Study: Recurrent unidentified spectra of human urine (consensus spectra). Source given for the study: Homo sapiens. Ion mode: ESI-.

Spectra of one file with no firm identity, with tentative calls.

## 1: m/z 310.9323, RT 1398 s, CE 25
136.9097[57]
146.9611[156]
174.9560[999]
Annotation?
Likely inorganic or metal-containing ion. (p = 0.80)

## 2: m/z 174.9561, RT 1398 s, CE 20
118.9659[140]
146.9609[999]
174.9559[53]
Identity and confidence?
Probably not a sample metabolite as such: calcium adduct ion, CaC3H3O6-. (p = 0.89)

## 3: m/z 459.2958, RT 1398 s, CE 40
61.9880[7]
102.9331[11]
119.9466[14]
133.0074[6]
146.9607[14]
174.9560[47]
359.1690[15] C21H27O3S-
360.1766[13] C21H28O3S-•
373.1845[81] C22H29O3S- loss of C6H14
374.1923[49] C22H30O3S-•
459.2942[999] precursor
Annotation?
Ion formula probably C28H43O3S-. (p = 0.60).
Possible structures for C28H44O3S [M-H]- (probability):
  CC(C)CC(C)C(C)(C)c1cc(S(=O)(=O)O)c2cc(C(C)(C)C(C)CC(C)C)ccc2c1 (23%)
  3,5-bis(4,6-dimethylheptan-2-yl)naphthalene-1-sulfonic acid, CC(C)CC(C)CC(C)c1cc(S(=O)(=O)O)c2cccc(C(C)CC(C)CC(C)C)c2c1 (10%)
  none of these (67%)

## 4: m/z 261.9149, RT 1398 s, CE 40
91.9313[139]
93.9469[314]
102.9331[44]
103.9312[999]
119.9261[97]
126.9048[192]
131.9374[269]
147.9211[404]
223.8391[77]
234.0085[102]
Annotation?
Likely inorganic or metal-containing ion. (p = 0.80)

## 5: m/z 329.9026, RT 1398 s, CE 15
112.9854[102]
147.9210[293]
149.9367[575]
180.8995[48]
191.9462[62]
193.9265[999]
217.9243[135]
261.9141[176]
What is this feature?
Likely inorganic or metal-containing ion. (p = 0.80)

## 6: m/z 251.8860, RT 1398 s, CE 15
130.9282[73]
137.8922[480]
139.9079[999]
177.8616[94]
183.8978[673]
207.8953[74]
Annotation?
Likely inorganic or metal-containing ion. (p = 0.80)

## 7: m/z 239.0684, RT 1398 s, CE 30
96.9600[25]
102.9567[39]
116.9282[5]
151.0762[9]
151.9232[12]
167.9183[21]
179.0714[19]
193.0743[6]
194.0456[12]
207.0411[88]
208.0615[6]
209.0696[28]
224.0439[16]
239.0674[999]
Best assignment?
The ion is C10H11N2O5-.

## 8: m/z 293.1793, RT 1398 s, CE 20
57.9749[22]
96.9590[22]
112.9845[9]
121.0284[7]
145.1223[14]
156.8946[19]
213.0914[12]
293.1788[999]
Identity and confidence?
Ion formula probably C14H29O4S-.

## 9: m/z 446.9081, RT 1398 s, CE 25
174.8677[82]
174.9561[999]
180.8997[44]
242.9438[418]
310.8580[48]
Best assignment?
Likely inorganic or metal-containing ion. (p = 0.80)

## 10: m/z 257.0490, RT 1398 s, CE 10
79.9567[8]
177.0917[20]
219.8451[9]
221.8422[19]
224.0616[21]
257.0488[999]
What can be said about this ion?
The ion is C11H13O5S-. This scan alone may not settle the call.

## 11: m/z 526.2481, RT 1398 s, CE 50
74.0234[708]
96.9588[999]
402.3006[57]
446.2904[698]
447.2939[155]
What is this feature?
Likely formula C26H41NO8S ([M-H]-, ion C26H40NO8S-).

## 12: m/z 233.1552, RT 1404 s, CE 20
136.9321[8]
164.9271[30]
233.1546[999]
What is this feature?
The ion is C15H21O2-. This scan alone may not settle the call.

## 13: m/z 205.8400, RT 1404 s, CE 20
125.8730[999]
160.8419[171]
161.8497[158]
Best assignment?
Likely inorganic or metal-containing ion. (p = 0.80)

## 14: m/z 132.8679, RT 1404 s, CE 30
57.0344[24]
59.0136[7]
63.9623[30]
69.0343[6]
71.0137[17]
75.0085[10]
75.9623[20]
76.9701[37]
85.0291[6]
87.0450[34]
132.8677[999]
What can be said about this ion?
No formula scored well. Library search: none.

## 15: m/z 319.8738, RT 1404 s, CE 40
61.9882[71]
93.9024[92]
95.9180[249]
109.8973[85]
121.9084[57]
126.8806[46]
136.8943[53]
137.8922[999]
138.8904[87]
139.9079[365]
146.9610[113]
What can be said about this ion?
Likely inorganic or metal-containing ion. (p = 0.80)

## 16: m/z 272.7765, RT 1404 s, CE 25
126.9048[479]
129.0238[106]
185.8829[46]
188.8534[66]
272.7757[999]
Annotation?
Likely inorganic or metal-containing ion. (p = 0.80)
